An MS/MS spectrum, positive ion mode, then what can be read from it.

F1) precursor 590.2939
mz 149.023 | i 100 | ion C8H5O3+ / mz 321.169 | i 63 | ion C18H25O5+ / mz 139.075 | i 44 | ion C8H11O2+ / mz 227.128 | i 31 | ion C12H19O4+ / mz 125.096 | i 26 | ion C8H13O+ / mz 235.097 | i 21 | ion C13H15O4+ / mz 89.060 | i 15 | ion C4H9O2+ / mz 253.106 | i 15 | ion C13H17O5+ / mz 167.070 | i 15 | ion C9H11O3+ / mz 189.113 | i 13
Assignment: Ion C31H44NO10+, likely [M+NH4]+ of C31H40O10; structure open. This scan alone may not settle the call. Confidence 0.86. RT = 351 s.
Structure candidates for C31H40O10 [M+NH4]+, most likely first: CC(C)(CO)COC(=O)c1ccc(C(=O)OCC(C)(C)COC(=O)c2ccc(C(=O)OCC(C)(C)CO)cc2)cc1 (in silico), p=0.11; not listed, p=0.89

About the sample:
Organism listed for the study: Homo sapiens
Acquired on: Q Exactive
Preparation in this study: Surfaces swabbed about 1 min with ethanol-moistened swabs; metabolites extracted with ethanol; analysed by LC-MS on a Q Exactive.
Setting: house
Material: surface swab
Extract: ethanol
Data set: Homechem LCMS data
Keywords: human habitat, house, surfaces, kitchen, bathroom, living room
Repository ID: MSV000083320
